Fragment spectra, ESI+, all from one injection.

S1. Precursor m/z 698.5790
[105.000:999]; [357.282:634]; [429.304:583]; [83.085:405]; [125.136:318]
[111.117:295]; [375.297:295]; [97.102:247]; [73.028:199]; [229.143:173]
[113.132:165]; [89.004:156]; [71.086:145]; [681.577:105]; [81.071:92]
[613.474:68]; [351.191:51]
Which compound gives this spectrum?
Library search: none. No confident formula. Low-mass fragments fit 113.132 C8H17+, 111.117 C8H15+, 97.102 C7H13+, 83.085 C6H11+, 81.071 C6H9+, 73.028 C3H5O2+, 71.086 C5H11+. RT = 660 s

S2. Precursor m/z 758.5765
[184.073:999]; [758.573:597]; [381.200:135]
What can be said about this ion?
Likely the lipid PC 34:2 (C42H80NO8P, [M+H]+). A better scan would help confirm this. (p = 0.81). RT = 666 s.
Fragment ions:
184.073 C5H15NO4P+
758.573 C42H81NO8P+ precursor

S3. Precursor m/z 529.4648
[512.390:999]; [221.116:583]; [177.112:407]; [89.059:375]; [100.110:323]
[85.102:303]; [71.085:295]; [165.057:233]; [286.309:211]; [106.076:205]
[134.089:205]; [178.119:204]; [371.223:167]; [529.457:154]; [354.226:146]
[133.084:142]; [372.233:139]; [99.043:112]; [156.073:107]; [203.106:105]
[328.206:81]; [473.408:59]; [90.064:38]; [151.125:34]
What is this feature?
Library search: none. No confident formula. Low-mass fragments fit 89.059 C4H9O2+, 85.102 C6H13+, 71.085 C5H11+. Possible markers: 89.059 (polyethylene glycol unit). RT = 671 s

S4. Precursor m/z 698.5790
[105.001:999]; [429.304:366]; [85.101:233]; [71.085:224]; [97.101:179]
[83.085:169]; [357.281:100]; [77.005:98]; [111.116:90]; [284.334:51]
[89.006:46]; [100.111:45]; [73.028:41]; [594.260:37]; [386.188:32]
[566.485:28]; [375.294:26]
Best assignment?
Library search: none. No confident formula. Low-mass fragments fit 111.116 C8H15+, 97.101 C7H13+, 85.101 C6H13+, 83.085 C6H11+, 71.085 C5H11+. RT = 702 s

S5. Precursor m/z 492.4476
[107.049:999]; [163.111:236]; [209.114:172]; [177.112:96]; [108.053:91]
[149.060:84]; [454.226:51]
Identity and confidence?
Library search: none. Tentative formulas, best first: C31H58NO3+, score 0.23. RT = 727 s

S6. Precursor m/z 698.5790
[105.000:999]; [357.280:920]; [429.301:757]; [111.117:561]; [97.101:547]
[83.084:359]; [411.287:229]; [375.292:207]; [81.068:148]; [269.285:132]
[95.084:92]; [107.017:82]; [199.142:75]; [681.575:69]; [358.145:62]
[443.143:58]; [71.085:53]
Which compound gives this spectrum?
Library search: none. No confident formula. Low-mass fragments fit 111.117 C8H15+, 97.101 C7H13+, 71.085 C5H11+. RT = 735 s

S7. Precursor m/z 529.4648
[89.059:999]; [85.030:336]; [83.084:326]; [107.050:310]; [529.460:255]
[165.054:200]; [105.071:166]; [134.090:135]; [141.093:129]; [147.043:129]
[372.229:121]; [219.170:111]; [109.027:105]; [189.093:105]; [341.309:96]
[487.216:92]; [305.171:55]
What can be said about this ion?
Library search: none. No confident formula. Low-mass fragments fit 107.050 C7H7O+, 89.059 C4H9O2+. Possible markers: 89.059 (polyethylene glycol unit). RT = 739 s

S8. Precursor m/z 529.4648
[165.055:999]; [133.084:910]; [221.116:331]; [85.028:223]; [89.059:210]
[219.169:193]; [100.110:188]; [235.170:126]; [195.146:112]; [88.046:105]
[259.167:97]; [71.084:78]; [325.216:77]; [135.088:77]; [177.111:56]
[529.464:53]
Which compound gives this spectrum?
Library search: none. No confident formula. Low-mass fragments fit 89.059 C4H9O2+, 85.028 C4H5O2+, 71.084 C5H11+. Possible markers: 89.059 (polyethylene glycol unit). RT = 756 s

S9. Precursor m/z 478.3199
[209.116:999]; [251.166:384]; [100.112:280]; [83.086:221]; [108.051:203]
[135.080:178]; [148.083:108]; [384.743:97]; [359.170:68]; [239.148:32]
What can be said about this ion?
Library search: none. Tentative formulas, best first: C27H44NO6+, score 0.53. Under C27H44NO6+: main product ions: 209.116 C12H17O3+, 135.080 C9H11O+, 100.112 C6H14N+, 83.086 C6H11+. RT = 782 s

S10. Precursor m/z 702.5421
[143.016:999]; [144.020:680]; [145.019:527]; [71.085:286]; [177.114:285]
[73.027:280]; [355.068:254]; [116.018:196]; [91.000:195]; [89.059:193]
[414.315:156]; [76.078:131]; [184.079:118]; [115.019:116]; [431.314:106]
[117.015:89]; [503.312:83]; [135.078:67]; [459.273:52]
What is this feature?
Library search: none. No confident formula. Low-mass fragments fit 89.059 C4H9O2+, 73.027 C3H5O2+, 71.085 C5H11+. Possible markers: 89.059 (polyethylene glycol unit). RT = 807 s

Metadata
Acquired on: 6560 Q-TOF LC/MS
Preparation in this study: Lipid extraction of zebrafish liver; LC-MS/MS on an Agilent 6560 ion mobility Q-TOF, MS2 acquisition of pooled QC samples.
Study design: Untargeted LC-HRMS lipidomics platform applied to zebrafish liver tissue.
Sample: run type: pooled QC
Title: Lipidomics of zebrafish liver tissues
MassIVE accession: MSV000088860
